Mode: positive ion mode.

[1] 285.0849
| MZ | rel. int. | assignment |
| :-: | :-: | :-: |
| 81.070 | 47 | C6H9+ |
| 85.028 | 66 | C4H5O2+ |
| 89.060 | 42 | C4H9O2+ |
| 126.091 | 1000 | C7H12NO+ |
| 137.059 | 50 | C8H9O2+ |
| 140.071 | 68 | C7H10NO2+ |
| 178.227 | 62 |  |
| 197.069 | 102 | C10H10N2NaO+ loss of C3H4O3 |
| 197.132 | 51 |  |
| 198.052 | 77 | C10H9NNaO2+ loss of C3H5NO2 |
| 199.027 | 52 |  |
| 225.044 | 59 |  |
| 242.060 | 129 |  |
| 243.074 | 69 | C11H12N2NaO3+ loss of C2H2O |
Call: Best ion formula, uncertain: C13H14N2NaO4+. A better scan would help confirm this. Energy setting: 40.

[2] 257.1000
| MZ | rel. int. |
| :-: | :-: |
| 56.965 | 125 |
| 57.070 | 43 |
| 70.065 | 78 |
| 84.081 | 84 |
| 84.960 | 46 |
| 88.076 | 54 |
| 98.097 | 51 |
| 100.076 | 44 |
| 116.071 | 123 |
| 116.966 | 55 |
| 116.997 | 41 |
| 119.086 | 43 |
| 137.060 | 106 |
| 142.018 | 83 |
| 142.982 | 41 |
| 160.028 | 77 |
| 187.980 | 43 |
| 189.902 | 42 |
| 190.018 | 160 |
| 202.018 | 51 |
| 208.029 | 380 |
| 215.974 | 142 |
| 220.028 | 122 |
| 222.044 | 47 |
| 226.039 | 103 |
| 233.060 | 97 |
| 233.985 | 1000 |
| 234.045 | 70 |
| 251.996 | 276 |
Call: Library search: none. No formula scored well. Small ions: 116.071 C5H10NO2+, 98.097 C6H12N+, 88.076 C4H10NO+, 84.081 C5H10N+, 70.065 C4H8N+. Energy setting: 40.

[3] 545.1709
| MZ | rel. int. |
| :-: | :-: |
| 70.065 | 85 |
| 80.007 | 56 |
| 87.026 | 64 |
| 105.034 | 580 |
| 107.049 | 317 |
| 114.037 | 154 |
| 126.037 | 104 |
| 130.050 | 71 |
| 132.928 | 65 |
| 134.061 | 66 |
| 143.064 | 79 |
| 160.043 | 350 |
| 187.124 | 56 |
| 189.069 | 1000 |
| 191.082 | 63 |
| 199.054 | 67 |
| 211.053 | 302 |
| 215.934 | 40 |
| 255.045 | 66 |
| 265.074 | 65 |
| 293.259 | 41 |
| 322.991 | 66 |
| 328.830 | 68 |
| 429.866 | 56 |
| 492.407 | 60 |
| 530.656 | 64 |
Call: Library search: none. No formula scored well. Small ions: 130.050 C5H8NO3+, 107.049 C7H7O+, 70.065 C4H8N+. Energy setting: 50.

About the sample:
Source given for the study: Homo sapiens
Study: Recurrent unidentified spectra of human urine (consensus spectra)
